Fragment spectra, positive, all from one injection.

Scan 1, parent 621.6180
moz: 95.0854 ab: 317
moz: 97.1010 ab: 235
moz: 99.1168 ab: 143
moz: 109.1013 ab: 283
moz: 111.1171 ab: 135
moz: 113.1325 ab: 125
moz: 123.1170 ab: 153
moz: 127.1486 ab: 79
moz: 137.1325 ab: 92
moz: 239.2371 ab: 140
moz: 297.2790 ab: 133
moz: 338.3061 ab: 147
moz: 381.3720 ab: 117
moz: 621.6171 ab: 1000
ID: Candidate ion formulas, none certain: C41H81O3+, score 0.81. If right, neutral C41H80O3, [M+H]+. Assuming C41H81O3+: main product ions: 381.3720 C25H49O2+, 297.2790 C19H37O2+, 239.2371 C16H31O+, 137.1325 C10H17+, 127.1486 C9H19+, 123.1170 C9H15+, 113.1325 C8H17+, 111.1171 C8H15+, 109.1013 C8H13+, 99.1168 C7H15+, 97.1010 C7H13+, 95.0854 C7H11+. Retention time: 1608 s.

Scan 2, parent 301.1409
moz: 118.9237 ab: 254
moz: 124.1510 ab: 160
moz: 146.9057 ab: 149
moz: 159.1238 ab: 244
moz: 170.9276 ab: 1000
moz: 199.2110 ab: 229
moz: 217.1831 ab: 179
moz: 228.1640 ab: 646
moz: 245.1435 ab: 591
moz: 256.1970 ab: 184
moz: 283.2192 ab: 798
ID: Tentative composition C16H22NaO4+. A better scan would help confirm this. Retention time: 1589 s.

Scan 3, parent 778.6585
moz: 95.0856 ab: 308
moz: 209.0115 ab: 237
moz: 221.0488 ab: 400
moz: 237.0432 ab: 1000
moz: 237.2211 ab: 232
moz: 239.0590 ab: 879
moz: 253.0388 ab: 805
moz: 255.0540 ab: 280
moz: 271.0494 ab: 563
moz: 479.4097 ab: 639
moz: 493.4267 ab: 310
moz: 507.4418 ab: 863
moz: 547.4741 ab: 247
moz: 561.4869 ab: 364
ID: Low-mass fragments fit 95.0856 C7H11+. Retention time: 1590 s.

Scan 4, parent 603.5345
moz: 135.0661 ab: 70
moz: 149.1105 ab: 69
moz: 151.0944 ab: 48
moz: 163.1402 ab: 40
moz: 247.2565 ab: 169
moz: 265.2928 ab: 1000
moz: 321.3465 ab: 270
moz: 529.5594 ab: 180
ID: Composition C39H71O4+; not identified further. A better scan would help confirm this. Much of the strong signal is not assigned to this ion. Retention time: 1545 s.

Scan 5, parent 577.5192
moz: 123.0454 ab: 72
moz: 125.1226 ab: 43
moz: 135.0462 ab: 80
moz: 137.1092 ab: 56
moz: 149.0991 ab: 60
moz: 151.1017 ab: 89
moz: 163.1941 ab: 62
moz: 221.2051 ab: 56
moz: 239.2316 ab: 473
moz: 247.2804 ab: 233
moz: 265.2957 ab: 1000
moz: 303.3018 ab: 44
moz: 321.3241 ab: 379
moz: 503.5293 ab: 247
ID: Composition C37H69O4+; not identified further. A better scan would help confirm this. Much of the strong signal is not assigned to this ion. Retention time: 1556 s.

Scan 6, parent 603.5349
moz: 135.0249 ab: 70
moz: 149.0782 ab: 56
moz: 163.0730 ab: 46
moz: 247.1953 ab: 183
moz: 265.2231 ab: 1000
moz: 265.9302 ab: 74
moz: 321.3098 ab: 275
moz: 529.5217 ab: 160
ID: Tentative composition C39H71O4+. A better scan would help confirm this. Much of the strong signal is not assigned to this ion. Retention time: 1556 s.

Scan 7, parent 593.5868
moz: 95.0854 ab: 384 ion: C7H11+
moz: 97.1011 ab: 299 ion: C7H13+
moz: 99.1168 ab: 133 ion: C7H15+
moz: 109.1013 ab: 350 ion: C8H13+
moz: 111.1169 ab: 169 ion: C8H15+
moz: 113.1328 ab: 74 ion: C8H17+
moz: 123.1171 ab: 192 ion: C9H15+
moz: 127.1483 ab: 71 ion: C9H19+
moz: 137.1326 ab: 125 ion: C10H17+
moz: 239.2377 ab: 152 ion: C16H31O+
moz: 295.2995 ab: 58 ion: C20H39O+
moz: 297.2794 ab: 98 ion: C19H37O2+
moz: 353.3423 ab: 170 ion: C23H45O2+
moz: 593.5880 ab: 1000 ion: precursor
ID: Tentative composition C39H77O3+. This ion alone may not settle the call. Estimated probability 0.71. Retention time: 1567 s.

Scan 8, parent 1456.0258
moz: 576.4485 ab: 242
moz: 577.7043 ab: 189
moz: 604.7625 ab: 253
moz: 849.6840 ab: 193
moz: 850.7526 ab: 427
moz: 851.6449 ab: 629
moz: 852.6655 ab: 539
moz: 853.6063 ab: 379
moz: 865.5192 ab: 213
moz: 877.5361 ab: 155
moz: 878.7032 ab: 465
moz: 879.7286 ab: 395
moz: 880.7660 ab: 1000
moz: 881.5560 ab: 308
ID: Tentative composition C81H149O17P2+. This ion alone may not settle the call. Much of the strong signal is not assigned to this ion. Retention time: 1531 s.

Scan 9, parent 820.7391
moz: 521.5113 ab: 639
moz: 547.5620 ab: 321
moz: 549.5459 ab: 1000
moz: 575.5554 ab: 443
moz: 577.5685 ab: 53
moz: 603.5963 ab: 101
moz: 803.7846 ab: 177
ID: Composition C51H98NO6+; not identified further. A better scan would help confirm this. Retention time: 1642 s.

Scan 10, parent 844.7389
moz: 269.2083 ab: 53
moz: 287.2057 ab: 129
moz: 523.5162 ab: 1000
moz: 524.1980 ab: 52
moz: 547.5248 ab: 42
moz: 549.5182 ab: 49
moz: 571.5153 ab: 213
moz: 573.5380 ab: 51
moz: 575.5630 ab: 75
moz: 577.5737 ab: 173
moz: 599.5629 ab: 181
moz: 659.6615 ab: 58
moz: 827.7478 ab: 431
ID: Tentative composition C53H98NO6+. A better scan would help confirm this. Retention time: 1641 s.

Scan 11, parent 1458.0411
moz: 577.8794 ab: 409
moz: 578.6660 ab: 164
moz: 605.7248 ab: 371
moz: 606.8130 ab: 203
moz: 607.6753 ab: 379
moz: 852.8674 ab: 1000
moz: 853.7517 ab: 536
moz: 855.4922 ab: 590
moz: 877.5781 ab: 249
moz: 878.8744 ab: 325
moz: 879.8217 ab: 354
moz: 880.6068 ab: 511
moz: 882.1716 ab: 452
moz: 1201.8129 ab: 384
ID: Tentative composition C81H151O17P2+. This ion alone may not settle the call. Much of the strong signal is not assigned to this ion. Retention time: 1550 s.

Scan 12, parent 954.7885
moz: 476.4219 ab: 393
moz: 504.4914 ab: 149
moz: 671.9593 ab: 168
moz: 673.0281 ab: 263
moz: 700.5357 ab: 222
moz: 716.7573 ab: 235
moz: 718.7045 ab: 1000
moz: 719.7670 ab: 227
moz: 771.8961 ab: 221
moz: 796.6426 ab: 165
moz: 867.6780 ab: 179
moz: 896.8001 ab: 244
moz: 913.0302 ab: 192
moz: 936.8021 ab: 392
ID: Tentative composition C56H109NO8P+. Retention time: 1601 s.

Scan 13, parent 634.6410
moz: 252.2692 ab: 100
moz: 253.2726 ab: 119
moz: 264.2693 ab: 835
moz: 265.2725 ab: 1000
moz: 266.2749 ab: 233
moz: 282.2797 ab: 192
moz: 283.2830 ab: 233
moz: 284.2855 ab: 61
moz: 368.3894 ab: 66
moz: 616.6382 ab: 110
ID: Tentative composition C42H82NO2+. What was isolated is the M+2 isotope of that ion. Retention time: 1537 s.

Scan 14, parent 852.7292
moz: 95.0855 ab: 58 ion: C7H11+
moz: 101.0598 ab: 116 ion: C5H9O2+
moz: 109.1013 ab: 56 ion: C8H13+
moz: 111.0442 ab: 220 ion: C6H7O2+
moz: 129.0549 ab: 147 ion: C6H9O3+
moz: 185.0812 ab: 121 ion: C9H13O4+
moz: 239.2374 ab: 46 ion: C16H31O+
moz: 265.2533 ab: 88 ion: C18H33O+
moz: 441.3217 ab: 70 ion: C25H45O6+
moz: 467.3381 ab: 115 ion: C27H47O6+
moz: 553.4476 ab: 133 ion: C33H61O6+
moz: 577.5205 ab: 1000 ion: C37H69O4+
moz: 579.4629 ab: 208 ion: C35H63O6+
ID: Tentative composition C51H98NO8+. Retention time: 1559 s.

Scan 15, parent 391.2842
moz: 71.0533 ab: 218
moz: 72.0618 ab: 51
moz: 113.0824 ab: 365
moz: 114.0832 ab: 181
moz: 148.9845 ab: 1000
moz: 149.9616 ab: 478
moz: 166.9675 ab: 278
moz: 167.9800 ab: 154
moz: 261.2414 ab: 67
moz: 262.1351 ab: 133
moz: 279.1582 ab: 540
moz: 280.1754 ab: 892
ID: Tentative composition C24H39O4+. Much of the strong signal is not assigned to this ion. Retention time: 1640 s.

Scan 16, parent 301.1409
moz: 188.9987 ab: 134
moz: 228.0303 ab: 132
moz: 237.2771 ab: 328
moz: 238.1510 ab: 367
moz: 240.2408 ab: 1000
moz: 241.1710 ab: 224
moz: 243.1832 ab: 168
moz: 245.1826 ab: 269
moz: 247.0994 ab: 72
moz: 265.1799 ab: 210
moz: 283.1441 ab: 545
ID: Tentative composition C16H22NaO4+. A better scan would help confirm this. Much of the strong signal is not assigned to this ion. Retention time: 1572 s.

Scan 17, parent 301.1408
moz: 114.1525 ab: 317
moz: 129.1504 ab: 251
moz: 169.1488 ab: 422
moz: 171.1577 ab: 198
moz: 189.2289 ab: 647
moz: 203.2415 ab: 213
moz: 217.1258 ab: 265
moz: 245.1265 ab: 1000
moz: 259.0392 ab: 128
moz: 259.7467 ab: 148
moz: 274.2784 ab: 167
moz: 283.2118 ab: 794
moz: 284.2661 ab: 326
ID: Tentative composition C16H22NaO4+. A better scan would help confirm this. Much of the strong signal is not assigned to this ion. Retention time: 1606 s.

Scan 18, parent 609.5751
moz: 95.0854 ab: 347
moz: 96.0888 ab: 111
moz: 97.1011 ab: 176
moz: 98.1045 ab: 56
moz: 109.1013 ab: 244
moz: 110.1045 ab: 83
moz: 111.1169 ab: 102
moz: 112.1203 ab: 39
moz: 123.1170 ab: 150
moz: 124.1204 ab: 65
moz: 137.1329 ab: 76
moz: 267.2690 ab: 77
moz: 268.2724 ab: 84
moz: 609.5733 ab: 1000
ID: Low-mass fragments fit 137.1329 C10H17+, 123.1170 C9H15+, 111.1169 C8H15+, 109.1013 C8H13+, 97.1011 C7H13+, 95.0854 C7H11+. Retention time: 1520 s.

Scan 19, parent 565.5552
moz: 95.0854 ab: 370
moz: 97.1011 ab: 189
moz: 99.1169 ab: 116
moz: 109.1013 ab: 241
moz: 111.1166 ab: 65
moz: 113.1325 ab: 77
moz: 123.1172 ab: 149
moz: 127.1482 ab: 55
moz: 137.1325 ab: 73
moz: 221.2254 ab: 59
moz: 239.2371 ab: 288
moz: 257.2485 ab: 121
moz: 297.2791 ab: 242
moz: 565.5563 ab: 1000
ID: Candidate ion formulas, none certain: C37H73O3+, score 0.88. If right, neutral C37H72O3, [M+H]+. Assuming C37H73O3+: fragment formulas: 297.2791 C19H37O2+, 257.2485 C16H33O2+, 239.2371 C16H31O+, 137.1325 C10H17+, 127.1482 C9H19+, 123.1172 C9H15+, 113.1325 C8H17+, 111.1166 C8H15+, 109.1013 C8H13+, 99.1169 C7H15+, 97.1011 C7H13+, 95.0854 C7H11+. Retention time: 1528 s.

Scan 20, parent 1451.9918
moz: 95.0856 ab: 66 ion: C7H11+
moz: 109.1012 ab: 42 ion: C8H13+
moz: 135.1171 ab: 53 ion: C10H15+
moz: 176.9930 ab: 54 ion: C3H7NaO5P+
moz: 256.9592 ab: 117 ion: C3H8NaO8P2+
moz: 265.2536 ab: 89 ion: C18H33O+
moz: 274.9698 ab: 1000 ion: C3H10NaO9P2+
moz: 575.5045 ab: 449
moz: 601.5245 ab: 43
moz: 603.5364 ab: 420
ID: Ion C79H146NaO17P2+, likely [M+Na]+ of C79H146O17P2; structure open. Class: Glycerophospholipids. Estimated probability 0.79. Retention time: 1529 s.

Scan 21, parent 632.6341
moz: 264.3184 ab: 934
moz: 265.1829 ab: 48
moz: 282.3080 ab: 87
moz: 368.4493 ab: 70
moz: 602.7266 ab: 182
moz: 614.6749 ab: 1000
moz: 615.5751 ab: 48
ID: Composition C42H82NO2+; not identified further. A better scan would help confirm this. Much of the strong signal is not assigned to this ion. Retention time: 1533 s.

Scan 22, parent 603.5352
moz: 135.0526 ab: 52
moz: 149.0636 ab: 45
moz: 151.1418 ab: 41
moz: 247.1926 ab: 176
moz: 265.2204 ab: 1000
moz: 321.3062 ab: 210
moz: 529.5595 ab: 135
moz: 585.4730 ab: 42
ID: Tentative composition C39H71O4+. Much of the strong signal is not assigned to this ion. Retention time: 1579 s.

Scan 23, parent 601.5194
moz: 93.0699 ab: 47 ion: C7H9+
moz: 95.0855 ab: 223 ion: C7H11+
moz: 97.1011 ab: 70 ion: C7H13+
moz: 107.0856 ab: 56 ion: C8H11+
moz: 109.1013 ab: 150 ion: C8H13+
moz: 121.1013 ab: 115 ion: C9H13+
moz: 123.1171 ab: 97 ion: C9H15+
moz: 135.1172 ab: 117 ion: C10H15+
moz: 137.1329 ab: 51 ion: C10H17+
moz: 149.1328 ab: 77 ion: C11H17+
moz: 247.2426 ab: 48 ion: C18H31+
moz: 263.2375 ab: 107 ion: C18H31O+
moz: 265.2532 ab: 140 ion: C18H33O+
moz: 601.5204 ab: 1000 ion: precursor
ID: Ion C39H69O4+, likely [M+H-H2O]+ of C39H70O5; structure open. Estimated probability 0.84. Retention time: 1534 s.

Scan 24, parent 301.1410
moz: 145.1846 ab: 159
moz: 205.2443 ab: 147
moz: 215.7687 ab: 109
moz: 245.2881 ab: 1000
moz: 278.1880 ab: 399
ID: Tentative composition C16H22NaO4+. A better scan would help confirm this. Retention time: 1553 s.

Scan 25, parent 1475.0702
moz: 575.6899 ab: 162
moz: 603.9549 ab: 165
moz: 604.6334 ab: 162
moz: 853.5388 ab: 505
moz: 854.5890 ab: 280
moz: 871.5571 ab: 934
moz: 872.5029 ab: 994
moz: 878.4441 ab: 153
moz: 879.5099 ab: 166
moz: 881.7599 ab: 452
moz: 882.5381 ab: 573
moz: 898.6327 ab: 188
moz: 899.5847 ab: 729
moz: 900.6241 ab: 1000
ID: Tentative composition C81H154NO17P2+. A better scan would help confirm this. Much of the strong signal is not assigned to this ion. Retention time: 1551 s.

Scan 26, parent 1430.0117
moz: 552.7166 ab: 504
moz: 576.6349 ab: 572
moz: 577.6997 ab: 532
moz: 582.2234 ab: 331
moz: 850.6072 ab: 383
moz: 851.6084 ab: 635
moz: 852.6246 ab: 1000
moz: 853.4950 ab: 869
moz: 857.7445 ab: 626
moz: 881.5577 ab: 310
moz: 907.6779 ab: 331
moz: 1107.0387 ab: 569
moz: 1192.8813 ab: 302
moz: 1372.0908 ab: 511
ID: Tentative composition C79H147O17P2+. This ion alone may not settle the call. Much of the strong signal is not assigned to this ion. Retention time: 1543 s.

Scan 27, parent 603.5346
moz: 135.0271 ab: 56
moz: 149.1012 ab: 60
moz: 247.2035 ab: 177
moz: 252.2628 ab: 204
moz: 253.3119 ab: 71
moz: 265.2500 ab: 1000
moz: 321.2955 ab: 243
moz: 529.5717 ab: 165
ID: Tentative composition C39H71O4+. Retention time: 1536 s.

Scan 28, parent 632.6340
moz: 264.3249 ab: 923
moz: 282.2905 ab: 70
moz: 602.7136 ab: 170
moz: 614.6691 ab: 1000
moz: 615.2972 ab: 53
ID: Composition C42H82NO2+; not identified further. A better scan would help confirm this. Much of the strong signal is not assigned to this ion. Retention time: 1542 s.

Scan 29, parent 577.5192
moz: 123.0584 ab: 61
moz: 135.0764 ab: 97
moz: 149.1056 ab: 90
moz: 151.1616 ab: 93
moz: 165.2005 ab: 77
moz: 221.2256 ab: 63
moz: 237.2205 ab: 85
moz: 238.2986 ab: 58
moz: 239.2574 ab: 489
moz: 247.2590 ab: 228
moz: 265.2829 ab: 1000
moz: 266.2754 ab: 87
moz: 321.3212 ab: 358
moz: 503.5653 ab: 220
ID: Tentative composition C37H69O4+. Much of the strong signal is not assigned to this ion. Retention time: 1549 s.

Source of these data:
Sample origin: Homo sapiens
MS platform: LTQ Orbitrap Velos
Genotype: empty vector control
Material: cultured cells (lipid extract)
Strain: HEK293T cell line
Method: positive ion mode lipidomics, LC-MS/MS
Dataset: A global lipid map defines a network essential for Zika virus replication
Keywords: lipidomics, Zika virus
MassIVE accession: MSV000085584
